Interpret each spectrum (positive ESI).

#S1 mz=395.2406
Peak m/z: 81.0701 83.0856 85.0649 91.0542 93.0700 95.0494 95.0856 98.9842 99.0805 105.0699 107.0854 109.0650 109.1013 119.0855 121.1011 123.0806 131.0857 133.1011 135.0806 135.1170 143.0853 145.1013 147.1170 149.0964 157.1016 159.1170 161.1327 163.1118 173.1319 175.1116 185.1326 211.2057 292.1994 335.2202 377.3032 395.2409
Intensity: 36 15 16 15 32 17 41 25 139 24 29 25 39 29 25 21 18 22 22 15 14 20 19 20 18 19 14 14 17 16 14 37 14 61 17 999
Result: Precursor loses C2H4O2 to 335.2202. Assigned ions: 335.2202 C18H32NaO4+, 99.0805 C6H11O+, 95.0856 C7H11+. Ion C20H36NaO6+, likely [M+Na]+ of C20H36O6; structure open. Confidence 0.84. Observed at 588 s.

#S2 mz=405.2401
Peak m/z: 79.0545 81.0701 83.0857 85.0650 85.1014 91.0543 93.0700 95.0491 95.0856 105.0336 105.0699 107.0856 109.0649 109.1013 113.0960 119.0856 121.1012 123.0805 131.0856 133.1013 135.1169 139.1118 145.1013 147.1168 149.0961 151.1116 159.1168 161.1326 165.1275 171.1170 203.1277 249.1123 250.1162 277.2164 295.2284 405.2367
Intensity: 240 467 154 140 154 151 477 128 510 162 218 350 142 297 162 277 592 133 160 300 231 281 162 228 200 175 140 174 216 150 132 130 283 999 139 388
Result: By mass alone: 121.1012 C9H13+, 95.0856 C7H11+, 93.0700 C7H9+. Candidate ion formulas, none certain: C20H38O6P+ (95% of fragment height). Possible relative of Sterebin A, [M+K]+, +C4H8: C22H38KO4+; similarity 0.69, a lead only. Observed at 590 s.

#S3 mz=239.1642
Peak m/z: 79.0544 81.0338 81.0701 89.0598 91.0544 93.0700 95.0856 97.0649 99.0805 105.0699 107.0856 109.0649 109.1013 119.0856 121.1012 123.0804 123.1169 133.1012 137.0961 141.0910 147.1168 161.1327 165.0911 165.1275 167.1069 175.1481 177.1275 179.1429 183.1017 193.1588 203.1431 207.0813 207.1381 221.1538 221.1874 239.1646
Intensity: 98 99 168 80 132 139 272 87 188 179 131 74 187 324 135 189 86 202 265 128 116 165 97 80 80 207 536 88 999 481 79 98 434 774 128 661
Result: Precursor loses H2O to 221.1538, CH4O to 207.1381, CH2O2 to 193.1588, C4H8 to 183.1017. Composition C14H23O3+; not identified further. A better scan would help confirm this. Confidence 0.98. Observed at 591 s.

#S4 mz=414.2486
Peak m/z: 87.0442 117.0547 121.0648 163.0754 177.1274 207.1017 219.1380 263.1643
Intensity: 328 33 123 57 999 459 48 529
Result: Ion C21H36NO7+, likely [M+NH4]+ of C21H32O7; structure open. Likely class: Benzene and substituted derivatives. Confidence 0.88. Observed at 591 s.

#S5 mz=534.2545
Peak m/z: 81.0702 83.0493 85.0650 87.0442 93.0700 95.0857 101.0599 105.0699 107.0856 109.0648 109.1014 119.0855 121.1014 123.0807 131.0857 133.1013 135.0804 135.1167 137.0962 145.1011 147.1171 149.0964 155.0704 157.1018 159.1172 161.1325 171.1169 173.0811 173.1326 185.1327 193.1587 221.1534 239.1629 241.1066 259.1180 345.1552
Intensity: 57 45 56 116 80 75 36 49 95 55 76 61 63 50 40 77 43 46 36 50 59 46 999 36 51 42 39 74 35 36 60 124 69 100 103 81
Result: Fragment formulas: 221.1534 C14H21O2+, 155.0704 C8H11O3+. [M+NH4]+ of C24H36O12; a weak lead is CC1CC(=O)OC(C)CC(=O)OC(C)CC(=O)OC(C)CC(=O)OC(C)CC(=O)OC(C)CC(=O)O1 or something close to it. Confidence 0.51. Observed at 594 s.
Ranked candidates for C24H36O12 [M+NH4]+: 0.37 CC1CC(=O)OC(C)CC(=O)OC(C)CC(=O)OC(C)CC(=O)OC(C)CC(=O)OC(C)CC(=O)O1; 0.63 something else

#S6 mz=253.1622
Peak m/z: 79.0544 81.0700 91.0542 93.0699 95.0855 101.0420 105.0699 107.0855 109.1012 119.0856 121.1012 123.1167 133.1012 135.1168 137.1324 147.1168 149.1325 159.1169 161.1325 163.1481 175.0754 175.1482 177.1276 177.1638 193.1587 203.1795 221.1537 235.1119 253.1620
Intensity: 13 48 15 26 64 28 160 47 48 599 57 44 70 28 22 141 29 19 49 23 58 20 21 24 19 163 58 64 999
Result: Ion formula probably C15H25OS+. Confidence 0.58. Observed at 595 s.

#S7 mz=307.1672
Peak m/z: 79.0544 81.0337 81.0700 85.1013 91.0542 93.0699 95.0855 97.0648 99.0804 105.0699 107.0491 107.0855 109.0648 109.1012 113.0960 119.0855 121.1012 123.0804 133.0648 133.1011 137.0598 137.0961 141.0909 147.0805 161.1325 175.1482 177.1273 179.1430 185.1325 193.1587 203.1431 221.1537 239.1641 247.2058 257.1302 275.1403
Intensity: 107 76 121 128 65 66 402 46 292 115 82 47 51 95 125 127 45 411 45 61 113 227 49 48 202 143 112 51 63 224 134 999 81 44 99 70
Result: By mass alone: 123.0804 C8H11O+, 99.0804 C6H11O+, 95.0855 C7H11+. Candidate ion formulas, none certain: C14H28O5P+ (100% of fragment height). Observed at 595 s.

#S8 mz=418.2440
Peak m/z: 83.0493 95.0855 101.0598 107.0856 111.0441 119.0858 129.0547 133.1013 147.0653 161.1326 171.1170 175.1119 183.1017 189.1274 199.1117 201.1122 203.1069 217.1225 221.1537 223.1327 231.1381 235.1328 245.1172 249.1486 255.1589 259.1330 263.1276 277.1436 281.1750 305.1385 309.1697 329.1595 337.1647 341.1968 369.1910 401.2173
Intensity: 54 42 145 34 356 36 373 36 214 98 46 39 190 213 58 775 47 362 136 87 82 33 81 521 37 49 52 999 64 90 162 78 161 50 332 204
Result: Precursor loses NH3 to 401.2173. Composition C20H36NO8+; not identified further. Confidence 0.98. Observed at 603 s.

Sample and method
Source given for the study: environmental samples
Instrument: Q Exactive
Preparation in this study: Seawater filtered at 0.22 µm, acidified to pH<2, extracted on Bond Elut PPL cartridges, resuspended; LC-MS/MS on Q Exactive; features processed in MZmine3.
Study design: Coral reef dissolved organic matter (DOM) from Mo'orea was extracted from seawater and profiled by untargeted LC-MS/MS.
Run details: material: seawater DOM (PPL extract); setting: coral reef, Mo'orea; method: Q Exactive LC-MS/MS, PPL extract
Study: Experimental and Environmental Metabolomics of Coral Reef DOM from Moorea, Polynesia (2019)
